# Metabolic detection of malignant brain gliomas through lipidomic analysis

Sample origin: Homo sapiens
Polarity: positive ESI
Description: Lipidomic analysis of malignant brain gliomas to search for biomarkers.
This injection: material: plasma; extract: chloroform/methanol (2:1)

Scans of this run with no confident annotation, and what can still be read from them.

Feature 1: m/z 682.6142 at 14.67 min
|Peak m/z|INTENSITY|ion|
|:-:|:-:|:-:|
|81.0706|34|C6H9+|
|83.0861|18|C6H11+|
|95.0860|30|C7H11+|
|105.0704|24|C8H9+|
|109.1016|32|C8H13+|
|121.1013|18|C9H13+|
|133.1011|24|C10H13+|
|135.1170|27|C10H15+|
|147.1167|35|C11H15+|
|159.1167|33|C12H15+|
|161.1323|38|C12H17+|
|367.3358|75|C27H43+|
|369.3515|100|C27H45+|
|385.3472|36|C27H45O+|
Annotation: Likely the lipid CE 18:2;O (C45H76O3, [M+NH4]+).

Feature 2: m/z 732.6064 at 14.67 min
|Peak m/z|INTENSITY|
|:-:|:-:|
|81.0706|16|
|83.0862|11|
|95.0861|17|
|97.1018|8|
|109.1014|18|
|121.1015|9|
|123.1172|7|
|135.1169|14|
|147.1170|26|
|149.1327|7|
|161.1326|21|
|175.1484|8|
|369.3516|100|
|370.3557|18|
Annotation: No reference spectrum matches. No confident formula. Fragments with one fitting formula: 161.1326 C12H17+, 149.1327 C11H17+, 147.1170 C11H15+, 135.1169 C10H15+, 123.1172 C9H15+, 121.1015 C9H13+, 109.1014 C8H13+, 97.1018 C7H13+, 95.0861 C7H11+, 83.0862 C6H11+, 81.0706 C6H9+.

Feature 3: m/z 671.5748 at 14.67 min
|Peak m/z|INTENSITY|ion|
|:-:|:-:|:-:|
|57.0709|3|C4H9+|
|59.0612|4||
|73.0291|5|C3H5O2+|
|91.9348|3||
|95.0859|8|C7H11+|
|109.1019|4|C8H13+|
|119.0864|5|C9H11+|
|161.1330|3|C12H17+|
|175.1482|2|C13H19+|
|303.2309|12||
|329.7913|2||
|369.3528|9||
|414.8726|3||
|671.5748|100|precursor|
Annotation: Tentatively the lipid CE 18:2 (C45H76O2, [M+Na]+).

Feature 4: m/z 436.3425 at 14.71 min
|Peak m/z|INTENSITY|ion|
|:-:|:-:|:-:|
|57.0707|8|C4H9+|
|71.0863|17|C5H11+|
|88.1127|6||
|149.0234|100|C8H5O3+|
|150.0264|5||
|167.0338|18|C8H7O4+|
Annotation: Likely formula C26H42O4 ([M+NH4]+, ion C26H46NO4+). Class: Benzene and substituted derivatives.
Structure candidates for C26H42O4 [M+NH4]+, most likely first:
Dinonyl phthalate, CCCCCCCCCOC(=O)c1ccccc1C(=O)OCCCCCCCCC, p=0.11
Octyl decyl phthalate, CCCCCCCCCCOC(=O)c1ccccc1C(=O)OCCCCCCCC, p=0.05
1-O-heptyl 2-O-undecyl benzene-1,2-dicarboxylate, CCCCCCCCCCCOC(=O)c1ccccc1C(=O)OCCCCCCC, p=0.04
bis(2-ethylheptyl) benzene-1,2-dicarboxylate, CCCCCC(CC)COC(=O)c1ccccc1C(=O)OCC(CC)CCCCC, p=0.03
none of these, p=0.77

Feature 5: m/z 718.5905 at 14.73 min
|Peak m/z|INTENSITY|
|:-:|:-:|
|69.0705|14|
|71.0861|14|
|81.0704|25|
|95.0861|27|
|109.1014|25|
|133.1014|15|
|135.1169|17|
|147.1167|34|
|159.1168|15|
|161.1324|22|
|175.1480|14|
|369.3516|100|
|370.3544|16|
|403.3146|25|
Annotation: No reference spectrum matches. No confident formula. Fragments with one fitting formula: 161.1324 C12H17+, 159.1168 C12H15+, 147.1167 C11H15+, 135.1169 C10H15+, 133.1014 C10H13+, 109.1014 C8H13+, 95.0861 C7H11+, 81.0704 C6H9+, 71.0861 C5H11+, 69.0705 C5H9+.

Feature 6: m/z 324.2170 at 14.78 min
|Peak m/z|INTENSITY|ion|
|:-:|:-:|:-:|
|149.0234|100|C8H5O3+|
|150.0269|4||
|205.0857|13||
Annotation: [M+NH4]+ of C18H26O4; a weak lead is 2-O-(3-methylbutyl) 1-O-pentyl benzene-1,2-dicarboxylate, CCCCCOC(=O)c1ccccc1C(=O)OCCC(C)C or something close to it. Class: Benzene and substituted derivatives.

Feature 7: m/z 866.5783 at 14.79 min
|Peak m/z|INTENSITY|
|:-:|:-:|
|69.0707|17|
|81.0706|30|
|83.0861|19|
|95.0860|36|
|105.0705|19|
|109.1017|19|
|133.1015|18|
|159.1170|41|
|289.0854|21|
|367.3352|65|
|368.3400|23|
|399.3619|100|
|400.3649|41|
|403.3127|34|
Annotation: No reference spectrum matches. No confident formula. Fragments with one fitting formula: 159.1170 C12H15+, 133.1015 C10H13+, 109.1017 C8H13+, 105.0705 C8H9+, 95.0860 C7H11+, 83.0861 C6H11+, 81.0706 C6H9+, 69.0707 C5H9+.

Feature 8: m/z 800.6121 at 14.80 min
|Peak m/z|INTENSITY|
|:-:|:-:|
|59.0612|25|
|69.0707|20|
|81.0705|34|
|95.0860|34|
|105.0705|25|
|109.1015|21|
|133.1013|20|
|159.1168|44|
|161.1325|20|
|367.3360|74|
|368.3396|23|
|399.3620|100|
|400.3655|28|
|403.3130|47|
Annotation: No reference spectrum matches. No confident formula. Fragments with one fitting formula: 161.1325 C12H17+, 159.1168 C12H15+, 133.1013 C10H13+, 109.1015 C8H13+, 105.0705 C8H9+, 95.0860 C7H11+, 81.0705 C6H9+, 69.0707 C5H9+, 59.0612 C2H7N2+.
